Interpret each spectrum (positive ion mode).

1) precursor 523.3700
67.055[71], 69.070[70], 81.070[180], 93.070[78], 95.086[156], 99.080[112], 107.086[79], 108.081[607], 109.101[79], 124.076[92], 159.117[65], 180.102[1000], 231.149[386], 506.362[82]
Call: Low-mass fragments fit 159.117 C12H15+, 109.101 C8H13+, 108.081 C7H10N+, 107.086 C8H11+, 95.086 C7H11+, 93.070 C7H9+, 81.070 C6H9+, 69.070 C5H9+, 67.055 C5H7+. No confident formula. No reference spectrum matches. RT = 269 s

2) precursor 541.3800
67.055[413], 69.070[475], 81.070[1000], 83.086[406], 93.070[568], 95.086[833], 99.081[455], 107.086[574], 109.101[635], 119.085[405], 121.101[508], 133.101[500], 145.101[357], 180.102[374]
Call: Low-mass fragments fit 145.101 C11H13+, 133.101 C10H13+, 119.085 C9H11+, 109.101 C8H13+, 107.086 C8H11+, 95.086 C7H11+, 93.070 C7H9+, 83.086 C6H11+, 81.070 C6H9+, 69.070 C5H9+, 67.055 C5H7+. No confident formula. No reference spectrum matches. RT = 273 s

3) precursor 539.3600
69.070[516] C5H9+, 81.070[1000] C6H9+, 83.086[562] C6H11+, 93.070[656] C7H9+, 95.086[966] C7H11+, 99.080[507] C6H11O+, 107.086[575] C8H11+, 109.101[584] C8H13+, 119.086[516] C9H11+, 121.101[598], 125.096[477] C8H13O+, 133.101[500] C10H13+, 145.101[455] C11H13+, 147.117[470] C11H15+
Call: Best ion formula, uncertain: C30H51O8+. This scan alone may not settle the call. (p = 0.79). RT = 275 s

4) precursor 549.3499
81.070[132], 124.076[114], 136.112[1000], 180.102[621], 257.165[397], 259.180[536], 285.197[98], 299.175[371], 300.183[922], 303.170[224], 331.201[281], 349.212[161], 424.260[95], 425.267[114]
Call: Low-mass fragments fit 136.112 C9H14N+, 81.070 C6H9+. No confident formula. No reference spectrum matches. RT = 277 s

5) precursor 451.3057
69.070[403] C5H9+, 81.070[1000] C6H9+, 93.070[567] C7H9+, 95.086[728] C7H11+, 99.080[613] C6H11O+, 107.086[468] C8H11+, 109.101[460] C8H13+, 119.086[371] C9H11+, 121.101[449], 131.086[377] C10H11+, 133.101[475] C10H13+, 135.117[482], 145.101[385] C11H13+, 415.282[380] C26H39O4+ loss of 2 H2O
Call: C26H43O6+; most likely C26H42O6 as [M+H]+. No structure assigned. (p = 0.71). RT = 286 s

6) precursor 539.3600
67.055[610] C5H7+, 69.070[553] C5H9+, 81.070[1000] C6H9+, 83.086[532] C6H11+, 93.070[690] C7H9+, 95.086[934] C7H11+, 99.081[521] C6H11O+, 107.086[659] C8H11+, 109.101[571] C8H13+, 119.086[595] C9H11+, 121.101[558], 133.101[505] C10H13+, 135.117[477], 145.101[490] C11H13+
Call: Best ion formula, uncertain: C30H51O8+. Another ion of the same compound would help confirm this. (p = 0.86). RT = 286 s

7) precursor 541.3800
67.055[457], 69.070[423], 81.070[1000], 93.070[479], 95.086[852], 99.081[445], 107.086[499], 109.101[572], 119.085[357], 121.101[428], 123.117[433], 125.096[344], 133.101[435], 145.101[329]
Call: Low-mass fragments fit 145.101 C11H13+, 133.101 C10H13+, 123.117 C9H15+, 119.085 C9H11+, 109.101 C8H13+, 107.086 C8H11+, 95.086 C7H11+, 93.070 C7H9+, 81.070 C6H9+, 69.070 C5H9+, 67.055 C5H7+. No confident formula. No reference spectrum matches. RT = 286 s

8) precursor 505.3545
67.055[320] C5H7+, 69.070[338] C5H9+, 81.070[705] C6H9+, 93.070[397] C7H9+, 95.086[623] C7H11+, 99.081[376] C6H11O+, 107.086[410] C8H11+, 109.101[490] C8H13+, 119.086[323] C9H11+, 121.101[407], 133.101[346] C10H13+, 147.117[309] C11H15+, 317.172[812], 505.350[1000] C30H49O6+ (precursor)
Call: Best ion formula, uncertain: C30H49O6+. (p = 0.66). RT = 288 s

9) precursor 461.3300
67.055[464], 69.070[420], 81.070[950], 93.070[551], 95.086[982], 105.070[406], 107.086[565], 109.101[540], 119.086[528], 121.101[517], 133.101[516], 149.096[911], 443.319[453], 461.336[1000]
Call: Mass differences fit H2O to 443.319. Low-mass fragments fit 133.101 C10H13+, 119.086 C9H11+, 109.101 C8H13+, 107.086 C8H11+, 105.070 C8H9+, 95.086 C7H11+, 93.070 C7H9+, 81.070 C6H9+, 69.070 C5H9+, 67.055 C5H7+. Ranked ion formulas (unconfirmed): C25H49O5S+, score 0.41. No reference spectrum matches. RT = 288 s

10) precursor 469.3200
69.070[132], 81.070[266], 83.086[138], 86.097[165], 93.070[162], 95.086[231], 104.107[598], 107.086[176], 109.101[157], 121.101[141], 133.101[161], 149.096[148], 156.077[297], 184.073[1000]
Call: Low-mass fragments fit 133.101 C10H13+, 109.101 C8H13+, 107.086 C8H11+, 104.107 C5H14NO+, 95.086 C7H11+, 93.070 C7H9+, 86.097 C5H12N+, 83.086 C6H11+, 81.070 C6H9+, 69.070 C5H9+. No confident formula. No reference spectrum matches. RT = 288 s

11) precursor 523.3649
67.055[474] C5H7+, 69.070[563] C5H9+, 81.070[1000] C6H9+, 93.070[531] C7H9+, 95.086[875] C7H11+, 99.080[493] C6H11O+, 107.086[525] C8H11+, 109.101[518] C8H13+, 119.086[512] C9H11+, 121.101[490], 133.101[449] C10H13+, 135.117[358], 145.101[423] C11H13+, 147.117[430] C11H15+
Call: Best ion formula, uncertain: C30H51O7+. Another ion of the same compound would help confirm this. (p = 0.76). RT = 289 s

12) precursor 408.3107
107.086[46] C8H11+, 121.101[40], 159.117[49] C12H15+, 213.164[83] C16H21+ loss of C8H21NO4, 227.179[39], 285.221[39], 319.242[91] C24H31+ loss of H11NO4, 337.252[439] C24H33O+ loss of H9NO3, 338.256[43], 355.263[1000] C24H35O2+ loss of 2 H2O + NH3, 356.267[105], 373.274[349] C24H37O3+ loss of H2O + NH3, 374.277[39], 408.312[73] C24H42NO4+ (precursor)
Call: Tentatively 7alpha-hydroxy-3-oxo-5beta-cholan-24-oate, CC(CCC(=O)O)C1CCC2C3C(O)CC4CC(=O)CCC4(C)C3CCC12C or a related isomer (C24H38O4, [M+NH4]+). (p = 0.68). RT = 299 s.
Structure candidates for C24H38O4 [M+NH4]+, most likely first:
- Apocholic acid, CC(CCC(=O)O)C1CCC2=C3CCC4CC(O)CCC4(C)C3CC(O)C21C (0.30)
- 7alpha-hydroxy-3-oxo-5beta-cholan-24-oate, CC(CCC(=O)O)C1CCC2C3C(O)CC4CC(=O)CCC4(C)C3CCC12C (0.12)
- none of these (0.58)

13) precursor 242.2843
57.070[423] C4H9+ loss of C12H27N, 67.055[48], 71.086[332] C5H11+ loss of C11H25N, 81.070[112], 83.086[47] C6H11+ loss of C10H25N, 85.101[190] C6H13+ loss of C10H23N, 95.086[123], 97.101[47] C7H13+ loss of C9H23N, 109.101[90], 123.117[51], 189.164[60], 200.201[303], 201.204[113], 242.284[1000] C16H36N+ (precursor)
Call: Composition C16H36N+; not identified further. This scan alone may not settle the call. (p = 0.98). RT = 303 s

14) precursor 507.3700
67.055[341] C5H7+, 69.070[375] C5H9+, 81.070[735] C6H9+, 93.070[398] C7H9+, 95.086[626] C7H11+, 99.081[331] C6H11O+, 105.034[534] C7H5O+, 107.086[348] C8H11+, 109.101[376] C8H13+, 117.070[353] C9H9+, 121.101[345], 135.117[276], 195.003[426], 238.123[1000]
Call: Composition C30H51O6+; not identified further. (p = 1.00). RT = 309 s

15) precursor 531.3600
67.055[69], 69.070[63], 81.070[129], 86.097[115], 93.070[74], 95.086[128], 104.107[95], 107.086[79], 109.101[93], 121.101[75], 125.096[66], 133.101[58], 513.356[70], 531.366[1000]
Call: Low-mass fragments fit 133.101 C10H13+, 109.101 C8H13+, 107.086 C8H11+, 104.107 C5H14NO+, 95.086 C7H11+, 93.070 C7H9+, 86.097 C5H12N+, 81.070 C6H9+, 69.070 C5H9+, 67.055 C5H7+. No confident formula. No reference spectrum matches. RT = 322 s

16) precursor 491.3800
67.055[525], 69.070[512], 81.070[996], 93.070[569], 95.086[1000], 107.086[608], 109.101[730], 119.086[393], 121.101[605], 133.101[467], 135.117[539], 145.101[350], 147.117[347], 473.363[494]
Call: Low-mass fragments fit 147.117 C11H15+, 145.101 C11H13+, 133.101 C10H13+, 119.086 C9H11+, 109.101 C8H13+, 107.086 C8H11+, 95.086 C7H11+, 93.070 C7H9+, 81.070 C6H9+, 69.070 C5H9+, 67.055 C5H7+. Ranked ion formulas (unconfirmed): C29H51N2O4+, score 0.09. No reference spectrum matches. RT = 331 s

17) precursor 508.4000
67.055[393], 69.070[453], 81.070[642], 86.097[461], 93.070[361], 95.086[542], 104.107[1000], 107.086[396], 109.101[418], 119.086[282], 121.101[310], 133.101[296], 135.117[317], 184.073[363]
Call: Ranked ion formulas (unconfirmed): C30H54NO5+, score 0.72. If C30H54NO5+: peaks explained: 133.101 C10H13+, 119.086 C9H11+, 109.101 C8H13+, 107.086 C8H11+, 104.107 C5H14NO+, 95.086 C7H11+, 93.070 C7H9+, 86.097 C5H12N+, 81.070 C6H9+, 69.070 C5H9+, 67.055 C5H7+. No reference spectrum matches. RT = 337 s

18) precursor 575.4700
67.055[599] C5H7+, 69.070[525] C5H9+, 81.070[936] C6H9+, 83.086[330] C6H11+, 93.070[392] C7H9+, 95.086[1000] C7H11+, 97.101[305] C7H13+, 107.086[369] C8H11+, 109.101[515] C8H13+, 119.086[304] C9H11+, 121.101[366], 123.117[354] C9H15+, 139.112[314] C9H15O+, 418.332[404]
Call: Best ion formula, uncertain: C36H63O5+. RT = 343 s

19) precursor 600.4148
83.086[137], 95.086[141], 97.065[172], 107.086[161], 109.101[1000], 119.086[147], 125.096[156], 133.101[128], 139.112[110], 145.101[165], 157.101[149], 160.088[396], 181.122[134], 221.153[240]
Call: Low-mass fragments fit 157.101 C12H13+, 145.101 C11H13+, 133.101 C10H13+, 119.086 C9H11+, 109.101 C8H13+, 107.086 C8H11+, 95.086 C7H11+, 83.086 C6H11+. No confident formula. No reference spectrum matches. RT = 345 s

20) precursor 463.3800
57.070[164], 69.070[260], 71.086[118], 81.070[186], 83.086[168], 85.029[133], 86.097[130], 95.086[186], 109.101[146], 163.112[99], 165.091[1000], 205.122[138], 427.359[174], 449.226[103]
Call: Mass differences fit 2 H2O to 427.359. Low-mass fragments fit 109.101 C8H13+, 95.086 C7H11+, 86.097 C5H12N+, 85.029 C4H5O2+, 83.086 C6H11+, 81.070 C6H9+, 71.086 C5H11+, 69.070 C5H9+, 57.070 C4H9+. No confident formula. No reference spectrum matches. RT = 346 s

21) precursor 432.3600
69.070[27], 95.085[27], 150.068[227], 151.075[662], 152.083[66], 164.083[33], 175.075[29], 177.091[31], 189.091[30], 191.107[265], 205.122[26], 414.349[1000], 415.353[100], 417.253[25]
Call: Mass differences fit H2O to 414.349. Ranked ion formulas (unconfirmed): C26H46N3O2+, score 0.54. Top candidate: [M+H]+ of C26H45N3O2. If C26H46N3O2+: fragments: 414.349 C26H44N3O+, 191.107 C12H15O2+, 151.075 C9H11O2+. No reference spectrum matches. RT = 351 s

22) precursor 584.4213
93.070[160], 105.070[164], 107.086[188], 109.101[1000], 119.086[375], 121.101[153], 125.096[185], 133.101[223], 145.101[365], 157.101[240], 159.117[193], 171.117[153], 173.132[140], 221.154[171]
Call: Low-mass fragments fit 173.132 C13H17+, 171.117 C13H15+, 159.117 C12H15+, 157.101 C12H13+, 145.101 C11H13+, 133.101 C10H13+, 119.086 C9H11+, 109.101 C8H13+, 107.086 C8H11+, 105.070 C8H9+, 93.070 C7H9+. No confident formula. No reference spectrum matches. RT = 352 s

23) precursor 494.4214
69.070[380] C5H9+, 81.070[1000] C6H9+, 93.070[310] C7H9+, 95.086[692] C7H11+, 107.086[440] C8H11+, 109.101[617] C8H13+, 121.101[381], 123.117[303] C9H15+, 127.112[457] C8H15O+, 135.117[352], 137.132[287] C10H17+, 147.117[332] C11H15+, 149.133[369] C11H17+, 165.127[480] C11H17O+
Call: Best ion formula, uncertain: C30H56NO4+. (p = 0.64). RT = 354 s.
Structure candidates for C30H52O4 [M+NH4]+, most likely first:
- CC(C)=CCCC(C)=CCCC(C)=CCCC(O)C1(C)CCC(C2(C)CCC(C(C)(C)O)O2)O1 (0.07)
- CC(C)=CCCC(C)=CCCC(C)(O)C1CCC(C2(C)CCC(C(C)(O)CCC=C(C)C)O2)O1 (0.07)
- none of these (0.86)

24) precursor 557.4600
67.055[422] C5H7+, 69.070[393] C5H9+, 81.070[752] C6H9+, 87.044[825] C4H7O2+, 93.070[355] C7H9+, 95.086[1000] C7H11+, 107.086[380] C8H11+, 109.101[477] C8H13+, 119.086[385] C9H11+, 121.101[471], 133.101[347] C10H13+, 135.117[308], 259.144[446], 557.459[985] C36H61O4+ (precursor)
Call: Best ion formula, uncertain: C36H61O4+. This scan alone may not settle the call. (p = 0.68). RT = 355 s

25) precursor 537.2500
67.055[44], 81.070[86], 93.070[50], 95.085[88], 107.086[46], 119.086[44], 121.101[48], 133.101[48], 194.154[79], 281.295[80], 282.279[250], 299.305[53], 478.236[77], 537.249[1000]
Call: Low-mass fragments fit 133.101 C10H13+, 119.086 C9H11+, 107.086 C8H11+, 95.085 C7H11+, 93.070 C7H9+, 81.070 C6H9+, 67.055 C5H7+. No confident formula. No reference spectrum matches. RT = 358 s

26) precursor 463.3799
57.070[551] C4H9+, 69.070[608] C5H9+, 81.070[698] C6H9+, 83.086[566] C6H11+, 95.085[875] C7H11+, 97.101[353] C7H13+, 107.085[353] C8H11+, 109.101[642] C8H13+, 119.086[356] C9H11+, 121.101[354], 125.060[355] C7H9O2+, 165.091[684] C10H13O2+, 403.357[1000] C27H47O2+ loss of C2H4O2, 431.350[350] C28H47O3+ loss of CH4O
Call: C29H51O4+; most likely C29H50O4 as [M+H]+. No structure assigned. (p = 0.82). RT = 358 s

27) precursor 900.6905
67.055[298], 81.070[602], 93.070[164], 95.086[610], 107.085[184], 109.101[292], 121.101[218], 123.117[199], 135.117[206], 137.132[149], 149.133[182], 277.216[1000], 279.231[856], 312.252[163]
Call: Low-mass fragments fit 149.133 C11H17+, 137.132 C10H17+, 123.117 C9H15+, 109.101 C8H13+, 107.085 C8H11+, 95.086 C7H11+, 93.070 C7H9+, 81.070 C6H9+, 67.055 C5H7+. No confident formula. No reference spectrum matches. RT = 359 s

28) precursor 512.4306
81.070[170] C6H9+, 85.029[96] C4H5O2+, 97.065[84] C6H9O+, 101.060[89] C5H9O2+, 109.065[310] C7H9O+, 119.086[91] C9H11+, 121.101[92], 139.075[117] C8H11O2+, 145.101[202] C11H13+, 151.075[1000] C9H11O2+, 163.112[322] C11H15O+, 181.122[81] C11H17O2+, 195.138[87] C12H19O2+, 221.154[140] C14H21O2+
Call: C30H58NO5+; most likely C30H54O5 as [M+NH4]+. No structure assigned. This scan alone may not settle the call. (p = 0.71). RT = 365 s

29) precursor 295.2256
67.055[414] C5H7+, 69.070[335] C5H9+, 71.086[305] C5H11+, 81.070[617] C6H9+, 93.070[497] C7H9+, 95.086[447] C7H11+, 107.086[491] C8H11+ loss of C10H20O3, 109.101[290] C8H13+ loss of C10H18O3, 121.101[281], 133.101[293] C10H13+ loss of C8H18O3, 135.117[278], 151.112[626] C10H15O+ loss of C8H16O2, 179.143[410] C12H19O+ loss of C6H12O2, 277.216[1000] C18H29O2+ loss of H2O
Call: C18H31O3+; most likely C18H30O3 as [M+H]+. No structure assigned. (p = 0.97). RT = 372 s

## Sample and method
Organism or sample type: Homo sapiens
Acquired on: Q Exactive
Method: C18 positive ESI, Q Exactive
Material: feces
Extract: ethanol-water (9:1)
Clinical group: healthy
Dataset: Amerindians UrbanizationGradient
MassIVE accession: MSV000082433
